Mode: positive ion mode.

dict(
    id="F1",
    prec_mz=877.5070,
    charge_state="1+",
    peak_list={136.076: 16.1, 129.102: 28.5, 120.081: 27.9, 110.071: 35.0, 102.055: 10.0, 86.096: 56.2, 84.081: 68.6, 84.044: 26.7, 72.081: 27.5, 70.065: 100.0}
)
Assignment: Fragments with one fitting formula: 129.102 C6H13N2O+, 120.081 C8H10N+, 110.071 C5H8N3+, 86.096 C5H12N+, 84.081 C5H10N+, 84.044 C4H6NO+, 72.081 C4H10N+, 70.065 C4H8N+. Elutes at 358 s.

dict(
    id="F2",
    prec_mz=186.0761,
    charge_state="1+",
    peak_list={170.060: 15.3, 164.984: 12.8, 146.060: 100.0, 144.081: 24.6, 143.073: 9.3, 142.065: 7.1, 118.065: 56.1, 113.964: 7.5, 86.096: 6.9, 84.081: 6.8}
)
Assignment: Composition C8H12NO4+; not identified further. This scan alone may not settle the call. Some main peaks are unassigned, so the spectrum may be mixed. Elutes at 106 s.

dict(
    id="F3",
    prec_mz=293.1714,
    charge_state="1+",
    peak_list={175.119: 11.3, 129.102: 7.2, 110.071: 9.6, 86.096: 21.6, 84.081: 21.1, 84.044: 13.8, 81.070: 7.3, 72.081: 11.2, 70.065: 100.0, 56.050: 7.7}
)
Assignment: Fragments with one fitting formula: 110.071 C5H8N3+, 86.096 C5H12N+, 84.081 C5H10N+, 84.044 C4H6NO+, 81.070 C6H9+, 72.081 C4H10N+, 70.065 C4H8N+, 56.050 C3H6N+. Candidate ion formulas, none certain: C13H21N6O2+ (score 0.13, explains 93%). Elutes at 65 s.

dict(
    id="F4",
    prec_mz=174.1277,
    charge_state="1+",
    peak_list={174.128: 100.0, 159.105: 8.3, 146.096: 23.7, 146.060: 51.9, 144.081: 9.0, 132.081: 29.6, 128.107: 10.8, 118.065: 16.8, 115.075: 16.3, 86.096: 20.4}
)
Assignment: Losses from the precursor: C2H4 to 146.096, C3H6 to 132.081, C4H8 to 118.065. Composition C12H16N+; not identified further. (p = 1.00). Elutes at 228 s.
Chance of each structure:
  2,2,4-Trimethyl-1,2-dihydroquinoline, CC1=CC(C)(C)Nc2ccccc21 as [M+H]+ (0.15)
  2-(1,2,3,4-tetrahydroquinolin-2-yl)propan-2-ol, CC(C)(O)C1CCc2ccccc2N1 as [M+H-H2O]+ (0.04)
  not listed (0.81)

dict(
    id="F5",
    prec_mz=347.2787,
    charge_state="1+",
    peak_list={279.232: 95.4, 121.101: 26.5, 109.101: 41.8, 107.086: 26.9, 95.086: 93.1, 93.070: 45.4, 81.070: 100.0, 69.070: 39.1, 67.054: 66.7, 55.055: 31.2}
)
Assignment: Fragments with one fitting formula: 109.101 C8H13+, 107.086 C8H11+, 95.086 C7H11+, 93.070 C7H9+, 81.070 C6H9+, 69.070 C5H9+, 67.054 C5H7+, 55.055 C4H7+. Elutes at 170 s.

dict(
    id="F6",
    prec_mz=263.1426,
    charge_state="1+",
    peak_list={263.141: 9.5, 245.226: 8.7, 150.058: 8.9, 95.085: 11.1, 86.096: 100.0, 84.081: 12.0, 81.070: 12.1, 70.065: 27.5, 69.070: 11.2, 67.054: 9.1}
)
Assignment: Best ion formula, uncertain: C11H23N2O3S+. The call may need more than this one scan. (p = 0.77). Elutes at 81 s.
Chance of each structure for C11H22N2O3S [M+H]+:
  Leu-met, CSCCC(NC(=O)C(N)CC(C)C)C(=O)O (0.13)
  H-Ile-Met-OH, CCC(C)C(N)C(=O)NC(CCSC)C(=O)O (0.07)
  not listed (0.80)

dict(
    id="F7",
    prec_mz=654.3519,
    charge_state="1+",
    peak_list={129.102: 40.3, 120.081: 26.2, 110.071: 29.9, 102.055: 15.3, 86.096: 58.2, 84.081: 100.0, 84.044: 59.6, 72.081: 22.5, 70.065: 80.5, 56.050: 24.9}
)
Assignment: Fragments with one fitting formula: 129.102 C6H13N2O+, 120.081 C8H10N+, 110.071 C5H8N3+, 86.096 C5H12N+, 84.081 C5H10N+, 84.044 C4H6NO+, 70.065 C4H8N+, 56.050 C3H6N+. Elutes at 371 s.

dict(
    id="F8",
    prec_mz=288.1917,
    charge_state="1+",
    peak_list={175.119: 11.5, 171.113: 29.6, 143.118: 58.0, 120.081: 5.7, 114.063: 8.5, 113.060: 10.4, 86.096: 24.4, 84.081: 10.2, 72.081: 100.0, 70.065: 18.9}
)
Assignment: [M+H]+ of C13H25N3O4; a weak lead is Val-Ala-Val, CC(NC(=O)C(N)C(C)C)C(=O)NC(C(=O)O)C(C)C or something close to it. (p = 0.50). Elutes at 125 s.
Chance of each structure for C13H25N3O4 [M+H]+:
  Val-Ala-Val, CC(NC(=O)C(N)C(C)C)C(=O)NC(C(=O)O)C(C)C (0.50)
  not listed (0.50)

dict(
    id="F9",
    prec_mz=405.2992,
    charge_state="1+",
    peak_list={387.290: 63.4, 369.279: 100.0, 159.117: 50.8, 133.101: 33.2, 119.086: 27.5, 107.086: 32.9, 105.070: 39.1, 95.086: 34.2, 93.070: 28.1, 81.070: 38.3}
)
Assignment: Losses from the precursor: H2O to 387.290, 2 H2O to 369.279. Fragments with one fitting formula: 159.117 C12H15+, 133.101 C10H13+, 119.086 C9H11+, 107.086 C8H11+, 105.070 C8H9+, 95.086 C7H11+, 93.070 C7H9+, 81.070 C6H9+. Elutes at 175 s.

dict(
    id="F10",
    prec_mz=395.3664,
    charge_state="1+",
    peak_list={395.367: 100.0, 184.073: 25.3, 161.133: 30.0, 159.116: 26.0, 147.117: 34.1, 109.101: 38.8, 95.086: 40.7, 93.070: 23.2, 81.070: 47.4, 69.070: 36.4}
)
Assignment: Fragments with one fitting formula: 161.133 C12H17+, 159.116 C12H15+, 147.117 C11H15+, 109.101 C8H13+, 95.086 C7H11+, 93.070 C7H9+, 81.070 C6H9+, 69.070 C5H9+. Elutes at 232 s.

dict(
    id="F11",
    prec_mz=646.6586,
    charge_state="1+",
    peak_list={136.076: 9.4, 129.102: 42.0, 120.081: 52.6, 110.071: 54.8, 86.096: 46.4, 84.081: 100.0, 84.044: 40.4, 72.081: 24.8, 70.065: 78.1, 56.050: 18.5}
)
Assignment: Fragments with one fitting formula: 129.102 C6H13N2O+, 120.081 C8H10N+, 110.071 C5H8N3+, 86.096 C5H12N+, 84.081 C5H10N+, 84.044 C4H6NO+, 72.081 C4H10N+, 70.065 C4H8N+. Candidate ion formulas, none certain: C42H84N3O+ (score 0.14, explains 82%). Elutes at 369 s.

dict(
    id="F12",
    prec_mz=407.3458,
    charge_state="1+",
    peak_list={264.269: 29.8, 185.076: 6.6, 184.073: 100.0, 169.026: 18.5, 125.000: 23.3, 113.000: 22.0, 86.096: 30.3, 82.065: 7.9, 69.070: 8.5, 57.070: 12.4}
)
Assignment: Fragments with one fitting formula: 86.096 C5H12N+, 82.065 C5H8N+, 69.070 C5H9+, 57.070 C4H9+. Elutes at 241 s.

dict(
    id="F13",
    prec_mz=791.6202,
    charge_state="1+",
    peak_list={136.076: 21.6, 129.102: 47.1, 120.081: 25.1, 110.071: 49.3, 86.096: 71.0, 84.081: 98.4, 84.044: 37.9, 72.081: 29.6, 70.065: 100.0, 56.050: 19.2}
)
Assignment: Fragments with one fitting formula: 129.102 C6H13N2O+, 120.081 C8H10N+, 110.071 C5H8N3+, 86.096 C5H12N+, 84.081 C5H10N+, 84.044 C4H6NO+, 72.081 C4H10N+, 70.065 C4H8N+. Elutes at 365 s.

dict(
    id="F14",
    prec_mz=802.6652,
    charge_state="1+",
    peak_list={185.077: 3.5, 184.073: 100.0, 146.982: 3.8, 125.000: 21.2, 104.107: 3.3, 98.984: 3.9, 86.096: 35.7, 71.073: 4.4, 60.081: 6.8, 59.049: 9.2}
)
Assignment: Fragments with one fitting formula: 86.096 C5H12N+, 60.081 C3H10N+, 59.049 C3H7O+. Elutes at 233 s.

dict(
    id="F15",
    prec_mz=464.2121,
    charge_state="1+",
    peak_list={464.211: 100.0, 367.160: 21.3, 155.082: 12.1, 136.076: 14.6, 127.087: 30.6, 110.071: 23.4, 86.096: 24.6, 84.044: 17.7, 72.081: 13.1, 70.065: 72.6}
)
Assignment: Likely formula C19H31N5O7 ([M+Na]+, ion C19H31N5NaO7+). This scan alone may not settle the call. (p = 0.74). Elutes at 103 s.
Chance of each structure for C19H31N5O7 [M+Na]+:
  CC(NC(=O)C1CCCN1C(=O)C(C)NC(=O)C(N)CO)C(=O)N1CCCC1C(=O)O (in silico) (0.15)
  not listed (0.85)

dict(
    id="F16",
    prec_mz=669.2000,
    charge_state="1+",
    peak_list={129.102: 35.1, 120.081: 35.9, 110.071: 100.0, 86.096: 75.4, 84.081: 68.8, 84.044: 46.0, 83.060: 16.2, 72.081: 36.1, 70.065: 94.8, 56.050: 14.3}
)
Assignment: Fragments with one fitting formula: 129.102 C6H13N2O+, 120.081 C8H10N+, 110.071 C5H8N3+, 86.096 C5H12N+, 84.081 C5H10N+, 84.044 C4H6NO+, 72.081 C4H10N+, 70.065 C4H8N+. Candidate ion formulas, none certain: C26H33N6O15+ (score 0.22, explains 100%). Elutes at 364 s.

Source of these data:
Source: Mus musculus
Mass spectrometer: Q Exactive
This injection: time: 89 days post infection; treatment: Trypanosoma cruzi infection; method: reverse phase C8, positive ESI, Q Exactive Plus, ddMS2; setting: 7.5 cm from anus; material: large intestine tissue; health: Chagas disease
Study: Mice GIMap Large-Intestine Positive
